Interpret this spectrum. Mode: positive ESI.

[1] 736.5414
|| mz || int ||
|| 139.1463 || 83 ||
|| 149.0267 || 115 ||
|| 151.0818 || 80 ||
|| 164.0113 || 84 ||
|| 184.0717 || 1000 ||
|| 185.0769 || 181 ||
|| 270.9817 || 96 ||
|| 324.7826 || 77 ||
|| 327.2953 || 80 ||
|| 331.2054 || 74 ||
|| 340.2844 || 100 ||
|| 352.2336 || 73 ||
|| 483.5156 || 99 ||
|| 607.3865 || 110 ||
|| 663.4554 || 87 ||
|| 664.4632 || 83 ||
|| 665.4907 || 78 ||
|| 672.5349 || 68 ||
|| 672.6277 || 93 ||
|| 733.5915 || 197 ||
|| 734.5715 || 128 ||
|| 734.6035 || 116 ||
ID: A weak lead: PS O-33:0, C39H78NO9P, [M+H]+. Estimated probability 0.58. tR 11.3 min.
Peak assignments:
m/z 331.2054 C24H27O+
m/z 340.2844 C20H38NO3+
m/z 663.4554 C35H68O9P+ loss of C4H11N
m/z 665.4907 C39H70O6P+ loss of H9NO3

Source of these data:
Organism: Homo sapiens
Acquired on: maXis
Dose: pH 6.5
Clinical group: cystic fibrosis
Material: cystic fibrosis sputum
Treatment: culture in medium at set pH
Study: WinCF pH Experiment Dec 2015
MassIVE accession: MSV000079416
